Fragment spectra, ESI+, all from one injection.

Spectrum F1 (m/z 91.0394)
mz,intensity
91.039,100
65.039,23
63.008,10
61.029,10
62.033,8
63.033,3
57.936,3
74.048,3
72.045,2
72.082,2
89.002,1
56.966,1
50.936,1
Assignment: Precursor loses C2H4 to 63.008, CH2O to 61.029. RT 4.1 min. Energy setting: 55.

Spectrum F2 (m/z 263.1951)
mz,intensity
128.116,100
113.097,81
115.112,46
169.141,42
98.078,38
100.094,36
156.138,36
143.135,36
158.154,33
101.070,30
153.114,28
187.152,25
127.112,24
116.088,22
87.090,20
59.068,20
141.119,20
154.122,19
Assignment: Unknown. RT 4.3 min. Energy setting: 55.

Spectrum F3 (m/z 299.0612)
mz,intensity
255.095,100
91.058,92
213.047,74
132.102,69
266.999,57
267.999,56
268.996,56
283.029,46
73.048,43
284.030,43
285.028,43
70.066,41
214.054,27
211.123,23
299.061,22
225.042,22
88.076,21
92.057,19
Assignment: Low-mass fragments fit 88.076 C4H10NO+. RT 4.3 min. Energy setting: 55.

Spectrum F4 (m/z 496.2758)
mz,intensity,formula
70.066,100,C4H8N+
183.149,4,C10H19N2O+
183.076,3,
84.045,3,
71.069,2,
72.081,2,
141.066,2,
169.061,2,
86.097,2,
114.091,1,
Assignment: Tentative composition C23H38N5O7+. Estimated probability 0.80. RT 4.3 min. Energy setting: 55.

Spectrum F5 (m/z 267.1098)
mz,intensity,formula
121.065,100,C8H9O+ (C6H7N2NaO lost)
70.066,56,C4H8N+ (C10H8NNaO2 lost)
73.096,54,
109.915,50,
82.045,43,
Assignment: [M+Na]+ of C14H16N2O2; a weak lead is cyclo(L-Phe-D-Pro), O=C1NC(Cc2ccccc2)C(=O)N2CCCC12 or something close to it. Another ion of the same compound would help confirm this. Estimated probability 0.52. RT 4.4 min. Energy setting: 55.

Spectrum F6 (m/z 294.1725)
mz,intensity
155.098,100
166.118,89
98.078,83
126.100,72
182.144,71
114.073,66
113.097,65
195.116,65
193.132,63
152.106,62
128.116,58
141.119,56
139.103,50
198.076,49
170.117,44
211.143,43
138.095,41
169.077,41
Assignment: Low-mass fragments fit 113.097 C7H13O+. RT 4.5 min. Energy setting: 55.

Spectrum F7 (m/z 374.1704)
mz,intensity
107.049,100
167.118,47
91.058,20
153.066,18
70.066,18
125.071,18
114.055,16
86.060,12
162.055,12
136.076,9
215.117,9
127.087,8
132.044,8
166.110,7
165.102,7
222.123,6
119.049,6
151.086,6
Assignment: Tentative formulas, best first: C19H24N3O5+, score 0.76. If right, neutral C19H23N3O5, [M+H]+. Assuming C19H24N3O5+: main product ions: 222.123 C11H16N3O2+, 215.117 C13H15N2O+, 167.118 C9H15N2O+, 165.102 C9H13N2O+, 162.055 C9H8NO2+, 153.066 C7H9N2O2+, 151.086 C8H11N2O+, 136.076 C8H10NO+, 132.044 C8H6NO+, 127.087 C6H11N2O+, 125.071 C6H9N2O+, 119.049 C8H7O+, 114.055 C5H8NO2+, 107.049 C7H7O+, 86.060 C4H8NO+, 70.066 C4H8N+. RT 4.6 min. Energy setting: 55.

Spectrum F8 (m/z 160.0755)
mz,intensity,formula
118.065,100,C8H8N+ (C2H2O lost)
132.081,33,C9H10N+ (CO lost)
117.057,25,C8H7N+•
130.065,24,C9H8N+ (CH2O lost)
131.074,11,C9H9N+•
91.055,9,C7H7+ (C3H3NO lost)
105.070,9,C8H9+ (C2HNO lost)
119.069,7,
160.076,6,precursor
115.054,5,C9H7+ (CH3NO lost)
133.084,3,
133.101,3,
97.008,3,
146.072,2,
72.045,2,
81.070,2,
121.065,2,
106.066,1,
Assignment: [M+H]+ of C10H9NO; probably Indole-3-acetaldehyde, O=CCc1c[nH]c2ccccc12 or a near isomer. Class: Indoles and derivatives. Estimated probability 0.72. RT 4.8 min. Energy setting: 55.
Structure candidates for C10H9NO [M+H]+, most likely first: Indole-3-acetaldehyde, O=CCc1c[nH]c2ccccc12 0.38; something else 0.62

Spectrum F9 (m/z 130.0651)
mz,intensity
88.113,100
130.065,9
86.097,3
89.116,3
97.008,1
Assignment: The ion is C9H8N+. May be an in-source fragment. Some main peaks are unassigned, so the spectrum may be mixed. The spectrum may be mixed. RT 4.8 min. Energy setting: 55.

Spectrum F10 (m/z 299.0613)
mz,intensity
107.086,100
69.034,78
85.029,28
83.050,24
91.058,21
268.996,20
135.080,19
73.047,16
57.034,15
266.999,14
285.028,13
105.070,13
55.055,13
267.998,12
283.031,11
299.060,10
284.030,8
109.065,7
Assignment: Low-mass fragments fit 85.029 C4H5O2+, 83.050 C5H7O+. The spectrum may be mixed. RT 4.9 min. Energy setting: 55.

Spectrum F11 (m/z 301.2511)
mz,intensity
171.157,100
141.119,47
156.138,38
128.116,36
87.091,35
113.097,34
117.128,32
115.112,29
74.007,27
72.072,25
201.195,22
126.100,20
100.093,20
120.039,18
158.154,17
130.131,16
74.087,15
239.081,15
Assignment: Low-mass fragments fit 117.128 C7H17O+. RT 5.1 min. Energy setting: 55.

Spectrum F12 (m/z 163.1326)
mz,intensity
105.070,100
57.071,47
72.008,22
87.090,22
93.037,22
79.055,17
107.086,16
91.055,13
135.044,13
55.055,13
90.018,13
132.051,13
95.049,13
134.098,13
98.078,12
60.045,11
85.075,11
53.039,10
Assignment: Tentative composition C8H19O3+. Some main peaks are unassigned, so the spectrum may be mixed. RT 5.1 min. Energy setting: 55.

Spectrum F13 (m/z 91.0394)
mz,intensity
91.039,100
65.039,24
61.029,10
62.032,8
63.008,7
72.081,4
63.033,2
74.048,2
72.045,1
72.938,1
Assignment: Precursor loses C2H4 to 63.008, CH2O to 61.029. RT 5.2 min. Energy setting: 55.

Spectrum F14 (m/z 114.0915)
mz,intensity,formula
114.091,100,precursor
55.055,22,C4H7+ (C2H5NO lost)
69.071,18,C5H9+ (CH3NO lost)
79.055,14,C6H7+ (H2O + NH3 lost)
72.938,13,
91.058,11,
96.081,9,C6H10N+ (H2O lost)
59.050,8,C3H7O+ (C3H5N lost)
67.055,5,C5H7+ (CH5NO lost)
73.047,4,
97.065,3,C6H9O+ (NH3 lost)
90.948,3,
95.086,3,
96.045,2,
73.065,2,C4H9O+ (C2H3N lost)
68.050,2,C4H6N+ (C2H6O lost)
71.086,2,C5H11+ (HNCO lost)
57.071,2,C4H9+ (C2H3NO lost)
Assignment: C6H12NO+; most likely C6H11NO as [M+H]+. No structure assigned. Estimated probability 0.84. RT 5.2 min. Energy setting: 55.
Structure candidates for C6H11NO [M+H]+, most likely first: Caprolactam, OC1=NCCCCC1 0.42; something else 0.58

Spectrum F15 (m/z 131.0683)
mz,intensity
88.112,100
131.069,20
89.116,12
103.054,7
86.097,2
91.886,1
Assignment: No confident match or formula. The spectrum may be mixed. RT 5.4 min. Energy setting: 55.

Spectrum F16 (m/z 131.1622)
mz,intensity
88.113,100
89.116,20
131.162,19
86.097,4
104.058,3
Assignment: The ion is C8H20N+. Class: Organonitrogen compounds. The selected precursor is its M+1 isotope peak. Estimated probability 0.98. RT 5.4 min. Energy setting: 55.

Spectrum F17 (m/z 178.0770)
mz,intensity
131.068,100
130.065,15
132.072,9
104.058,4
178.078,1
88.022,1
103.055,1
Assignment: Tentative composition C10H10NO2+. The selected precursor is its M+2 isotope peak. RT 5.4 min. Energy setting: 55.

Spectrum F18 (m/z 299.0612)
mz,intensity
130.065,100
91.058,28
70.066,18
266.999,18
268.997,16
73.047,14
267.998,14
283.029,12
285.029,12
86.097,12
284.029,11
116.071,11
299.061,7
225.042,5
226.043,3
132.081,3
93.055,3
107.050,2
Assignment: Low-mass fragments fit 130.065 C9H8N+. Often a marker: 130.065 (indole methylene); isomers are possible. Tentative formulas, best first: C12H16N2O3PS+, score 0.08. RT 5.4 min. Energy setting: 55.

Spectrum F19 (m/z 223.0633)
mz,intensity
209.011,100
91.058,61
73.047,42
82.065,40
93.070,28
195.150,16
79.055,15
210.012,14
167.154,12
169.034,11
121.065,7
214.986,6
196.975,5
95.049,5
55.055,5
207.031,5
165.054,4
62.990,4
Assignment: Low-mass fragments fit 121.065 C8H9O+, 93.070 C7H9+, 82.065 C5H8N+, 79.055 C6H7+. RT 5.5 min. Energy setting: 55.

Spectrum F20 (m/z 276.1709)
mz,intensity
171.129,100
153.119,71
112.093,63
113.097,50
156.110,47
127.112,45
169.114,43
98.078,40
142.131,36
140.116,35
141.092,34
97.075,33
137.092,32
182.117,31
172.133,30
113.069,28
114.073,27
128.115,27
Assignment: Unassigned. RT 5.6 min. Energy setting: 55.

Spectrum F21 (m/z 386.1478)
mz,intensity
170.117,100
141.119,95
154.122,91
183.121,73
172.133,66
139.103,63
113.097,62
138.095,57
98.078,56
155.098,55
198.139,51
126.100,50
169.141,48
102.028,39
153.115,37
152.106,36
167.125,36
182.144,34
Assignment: Unassigned. RT 5.6 min. Energy setting: 55.

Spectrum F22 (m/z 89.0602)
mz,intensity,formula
61.029,100,C2H5O2+ (C2H4 lost)
89.060,5,precursor
72.045,5,
57.034,2,
62.033,2,
71.050,2,
87.005,2,
72.938,2,
Assignment: C4H9O2+; most likely C4H8O2 as [M+H]+. No structure assigned. Estimated probability 0.76. RT 5.8 min. Energy setting: 55.
Structure candidates for C4H8O2 [M+H]+, most likely first: Ethyl acetate, CCOC(C)=O 0.41; 2-methoxy-3-methyloxirane, COC1OC1C 0.05; 2-methyloxetan-2-ol, CC1(O)CCO1 0.04; something else 0.50

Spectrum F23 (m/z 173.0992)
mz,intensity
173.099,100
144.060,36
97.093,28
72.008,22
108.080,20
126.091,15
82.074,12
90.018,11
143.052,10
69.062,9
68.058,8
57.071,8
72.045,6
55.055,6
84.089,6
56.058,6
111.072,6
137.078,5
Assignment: Precursor loses 2 H2O to 137.078. RT 5.8 min. Energy setting: 55.

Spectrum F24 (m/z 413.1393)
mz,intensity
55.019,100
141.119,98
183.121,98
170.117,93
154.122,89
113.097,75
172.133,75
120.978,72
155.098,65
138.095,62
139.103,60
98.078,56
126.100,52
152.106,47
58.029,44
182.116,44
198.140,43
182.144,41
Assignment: Low-mass fragments fit 58.029 C2H4NO+. RT 6.0 min. Energy setting: 55.

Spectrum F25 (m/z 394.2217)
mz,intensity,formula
135.080,100,C9H11O+
107.049,25,C7H7O+
209.117,8,C12H17O3+ (*C(C)(C)c1ccc(OCC(O)CO)cc1)
136.084,6,
95.049,3,
75.045,2,
108.053,1,
Assignment: Likely Bisphenol A bis(2,3-dihydroxypropyl) ether, CC(C)(c1ccc(OCC(O)CO)cc1)c1ccc(OCC(O)CO)cc1 (C21H28O6, [M+NH4]+). Class: Benzene and substituted derivatives. Estimated probability 0.87. RT 6.0 min. Energy setting: 55.
Structure candidates for C21H28O6 [M+NH4]+, most likely first: Bisphenol A bis(2,3-dihydroxypropyl) ether, CC(C)(c1ccc(OCC(O)CO)cc1)c1ccc(OCC(O)CO)cc1 0.87; something else 0.13

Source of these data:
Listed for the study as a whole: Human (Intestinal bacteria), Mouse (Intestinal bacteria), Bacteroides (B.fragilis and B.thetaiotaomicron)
Instrument: Thermo Q-Exactive HF
Material: culture medium supernatant
Time: 24 h
Method: Fmoc-derivatization-LC-HRMS
Treatment: 13C-labelled inulin tracer
Dataset: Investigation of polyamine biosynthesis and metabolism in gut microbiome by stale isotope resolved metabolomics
